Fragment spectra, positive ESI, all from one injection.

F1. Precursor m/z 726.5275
470.288=100 "C26H41NNaO5+",
726.529=75 "C42H73NNaO7+ precursor",
471.289=28,
184.072=11 "C10H11NNaO+",
470.190=8,
452.271=7,
395.247=6,
472.278=5,
396.260=2,
471.152=2,
200.947=2,
453.279=1,
337.253=1,
146.984=1,
431.259=1,
652.479=1,
355.169=1,
403.312=1,
395.187=1,
453.251=1,
405.236=1,
708.514=1,
412.298=1,
185.071=1,
542.504=1,
412.238=1,
691.580=1
Annotation: C42H73NNaO7+; most likely C42H73NO7 as [M+Na]+. No structure assigned. Another ion of the same compound would help confirm this. Estimated probability 0.81. It comes off at 506 s.

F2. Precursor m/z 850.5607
184.073=100 "C5H15NO4P+",
146.982=42,
782.570=36,
783.579=18,
784.583=16,
723.498=16,
185.076=16,
599.504=14,
666.529=13 "C39H72NO7+",
577.525=12,
599.460=11,
631.330=11,
665.498=10,
724.514=10,
184.035=9,
600.498=9 "C38H66NO4+",
725.519=8,
794.487=8,
789.522=7,
226.939=7,
380.948=6,
200.949=6,
723.414=6,
578.527=6,
789.476=6,
785.582=6,
667.533=6,
668.629=6
Annotation: A weak lead: PS 41:6, C47H80NO10P, [M+H]+. A better scan would help confirm this. Estimated probability 0.68. It comes off at 510 s.

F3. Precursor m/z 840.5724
184.072=100 "C5H15NO4P+",
752.474=44,
146.983=44 "C4H4O4P+",
569.420=36 "C36H57O5+",
693.415=36,
657.505=34,
639.498=23,
388.190=21 "C25H26NO3+",
304.097=18 "C19H14NO3+",
658.497=18,
753.486=16,
840.569=16 "C46H83NO10P+ precursor",
304.079=16 "C8H19NO9P+",
781.497=15 "C43H74O10P+",
570.425=15,
694.401=14,
528.334=12,
421.226=11,
782.552=10,
395.089=10,
329.105=10,
782.505=8,
763.464=8,
469.275=8,
226.938=8,
389.184=7,
619.342=7,
318.097=7 "C16H16NO6+"
Annotation: Probably PC 38:5;O2, C46H82NO10P, as [M+H]+. Estimated probability 0.76. It comes off at 519 s.

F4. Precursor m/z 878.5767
575.505=100 "C37H67O4+",
576.507=45,
220.031=15,
808.591=14,
810.606=13,
146.976=11,
575.416=9,
824.569=9,
188.097=9,
751.524=9 "C43H76O8P+",
226.955=9,
577.510=8,
765.492=7 "C39H74O12P+",
188.086=7,
811.549=7,
627.514=7 "C37H71O7+",
752.528=7 "C42H74NO10+",
268.057=6 "C8H15NO7P+",
811.623=6,
184.065=6,
286.071=6 "C15H12NO5+",
628.548=5,
263.238=5 "C18H31O+",
305.978=5,
161.126=5,
304.078=5 "C8H19NO9P+",
239.239=5,
765.415=4
Annotation: Ion formula probably C45H85NO13P+. A better scan would help confirm this. Estimated probability 0.75. It comes off at 524 s.

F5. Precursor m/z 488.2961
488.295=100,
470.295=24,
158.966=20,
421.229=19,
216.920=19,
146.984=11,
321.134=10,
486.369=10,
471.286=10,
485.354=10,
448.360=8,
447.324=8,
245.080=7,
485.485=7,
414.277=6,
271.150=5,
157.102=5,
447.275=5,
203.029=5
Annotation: Ion formula C26H43NNaO6+; adduct and structure open. A better scan would help confirm this. It comes off at 536 s.

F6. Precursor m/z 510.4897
264.268=100 "C18H34N+",
236.233=33,
265.266=23,
282.285=15,
252.268=14 "C17H34N+",
253.276=9,
237.238=6,
266.269=5,
254.241=5,
224.237=5 "C15H30N+",
265.230=3,
185.115=3,
95.084=3,
158.966=3,
157.004=2,
282.233=2,
253.187=2,
283.281=2
Annotation: A weak lead: Cer 32:1;O2, C32H63NO3, [M+H]+. A better scan would help confirm this. Estimated probability 0.62. It comes off at 538 s.

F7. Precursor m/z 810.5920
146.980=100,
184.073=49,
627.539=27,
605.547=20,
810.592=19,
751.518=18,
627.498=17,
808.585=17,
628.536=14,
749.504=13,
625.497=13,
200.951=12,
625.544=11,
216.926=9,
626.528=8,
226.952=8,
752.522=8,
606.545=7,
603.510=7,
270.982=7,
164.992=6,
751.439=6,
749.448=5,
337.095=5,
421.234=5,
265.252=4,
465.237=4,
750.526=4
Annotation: Ion formula probably C46H85NO8P+. A better scan would help confirm this. It comes off at 539 s.

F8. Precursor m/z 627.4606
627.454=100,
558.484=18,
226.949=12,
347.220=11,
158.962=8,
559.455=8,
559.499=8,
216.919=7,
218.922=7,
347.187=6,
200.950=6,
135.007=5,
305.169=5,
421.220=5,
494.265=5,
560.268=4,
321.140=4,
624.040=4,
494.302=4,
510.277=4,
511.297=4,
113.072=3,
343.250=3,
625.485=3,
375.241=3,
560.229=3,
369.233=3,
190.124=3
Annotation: Ion formula probably C37H64NaO6+. Another ion of the same compound would help confirm this. It comes off at 540 s.

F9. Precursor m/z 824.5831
184.073=100 "C5H15NO4P+",
641.513=62,
765.512=47,
642.513=38,
824.583=32 "C46H83NO9P+ precursor",
766.506=23,
146.982=15,
639.496=10,
765.424=9,
641.401=9,
643.520=9,
767.533=8,
185.066=5,
643.485=5,
601.509=5,
640.491=4,
808.571=4,
469.273=3,
422.237=3,
767.419=3,
766.380=3,
125.000=3,
158.972=3,
510.160=3,
481.219=3,
623.493=3,
443.207=2,
184.020=2
Annotation: Probably PC 38:5;O, C46H82NO9P, as [M+H]+. A better scan would help confirm this. Estimated probability 0.76. It comes off at 552 s.

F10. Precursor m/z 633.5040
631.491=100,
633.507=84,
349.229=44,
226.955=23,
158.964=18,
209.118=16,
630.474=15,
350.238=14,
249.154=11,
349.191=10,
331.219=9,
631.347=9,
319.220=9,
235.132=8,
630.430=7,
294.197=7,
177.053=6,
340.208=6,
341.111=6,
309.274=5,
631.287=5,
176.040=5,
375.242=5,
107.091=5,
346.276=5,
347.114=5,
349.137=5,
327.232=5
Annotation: Ion formula C37H70NaO6+; adduct and structure open. A better scan would help confirm this. It comes off at 557 s.

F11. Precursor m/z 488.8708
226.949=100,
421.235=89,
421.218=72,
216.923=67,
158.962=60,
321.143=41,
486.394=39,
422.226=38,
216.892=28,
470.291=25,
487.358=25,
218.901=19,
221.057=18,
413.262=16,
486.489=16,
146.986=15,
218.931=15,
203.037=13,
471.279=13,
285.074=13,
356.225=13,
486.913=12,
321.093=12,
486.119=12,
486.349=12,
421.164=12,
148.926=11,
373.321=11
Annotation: Likely inorganic or metal-containing ion. A better scan would help confirm this. Estimated probability 0.70. It comes off at 568 s.

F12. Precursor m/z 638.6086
283.263=100 "C18H35O2+",
311.296=85 "C20H39O2+",
312.292=27,
638.617=18,
284.266=17,
574.506=13,
226.948=12,
284.241=8,
283.166=6,
158.967=4,
200.958=4,
164.917=4,
311.220=3,
511.295=3,
635.448=3,
313.293=3,
127.075=3,
134.991=3,
510.241=3,
362.939=3,
574.432=3,
573.472=2,
271.076=2,
312.218=2,
133.991=2,
388.207=2,
310.842=2
Annotation: Ion formula probably C40H80NO4+. A better scan would help confirm this. Estimated probability 0.56. It comes off at 579 s.

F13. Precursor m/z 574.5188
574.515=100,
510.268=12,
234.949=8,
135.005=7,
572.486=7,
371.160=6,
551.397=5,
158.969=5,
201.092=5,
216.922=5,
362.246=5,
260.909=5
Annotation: Ion formula C35H69NNaO3+; adduct and structure open. Another ion of the same compound would help confirm this. It comes off at 579 s.

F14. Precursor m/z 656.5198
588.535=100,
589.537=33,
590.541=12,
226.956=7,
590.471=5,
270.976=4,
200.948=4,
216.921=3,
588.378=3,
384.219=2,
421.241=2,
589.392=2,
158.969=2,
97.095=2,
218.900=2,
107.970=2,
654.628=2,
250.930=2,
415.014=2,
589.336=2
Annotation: Likely inorganic or metal-containing ion. Estimated probability 0.80. It comes off at 598 s.

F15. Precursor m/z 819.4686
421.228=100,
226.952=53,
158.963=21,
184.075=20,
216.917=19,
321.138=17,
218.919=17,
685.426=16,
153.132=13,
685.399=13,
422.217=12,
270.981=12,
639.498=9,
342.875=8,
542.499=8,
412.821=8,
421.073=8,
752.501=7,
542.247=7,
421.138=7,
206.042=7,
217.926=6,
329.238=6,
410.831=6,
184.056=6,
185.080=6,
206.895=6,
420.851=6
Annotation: Ion formula C36H78NaO14P2+; adduct and structure open. A better scan would help confirm this. It comes off at 605 s.

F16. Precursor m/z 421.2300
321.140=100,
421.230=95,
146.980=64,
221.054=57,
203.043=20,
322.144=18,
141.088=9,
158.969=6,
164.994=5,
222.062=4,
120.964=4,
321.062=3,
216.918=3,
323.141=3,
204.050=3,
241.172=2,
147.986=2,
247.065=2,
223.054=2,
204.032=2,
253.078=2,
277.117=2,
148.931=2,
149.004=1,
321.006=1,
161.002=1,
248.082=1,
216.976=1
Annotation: Ion formula C18H39NaO7P+; adduct and structure open. A better scan would help confirm this. Much of the strong signal is not assigned to this ion. It comes off at 612 s.

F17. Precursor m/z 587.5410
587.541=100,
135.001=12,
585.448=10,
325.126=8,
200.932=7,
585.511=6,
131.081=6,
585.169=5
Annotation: Likely inorganic or metal-containing ion. A better scan would help confirm this. Estimated probability 0.74. It comes off at 633 s.

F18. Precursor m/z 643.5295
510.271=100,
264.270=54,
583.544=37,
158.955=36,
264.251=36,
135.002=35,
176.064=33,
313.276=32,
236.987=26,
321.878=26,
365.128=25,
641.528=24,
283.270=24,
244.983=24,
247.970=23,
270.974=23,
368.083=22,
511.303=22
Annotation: Ion formula probably C41H71O5+. A better scan would help confirm this. It comes off at 636 s.

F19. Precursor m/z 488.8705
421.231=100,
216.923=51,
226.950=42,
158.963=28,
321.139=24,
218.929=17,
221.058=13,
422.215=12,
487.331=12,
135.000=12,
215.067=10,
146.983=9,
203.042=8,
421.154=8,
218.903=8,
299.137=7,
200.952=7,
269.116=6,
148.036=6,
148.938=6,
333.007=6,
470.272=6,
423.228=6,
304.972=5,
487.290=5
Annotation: Likely inorganic or metal-containing ion. Estimated probability 0.80. It comes off at 638 s.

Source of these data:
Source given for the study: animalia
Mass spectrometer: maXis
Preparation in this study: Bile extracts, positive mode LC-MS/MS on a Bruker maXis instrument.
Method: positive mode LC-MS/MS, maXis
Material: bile
Project: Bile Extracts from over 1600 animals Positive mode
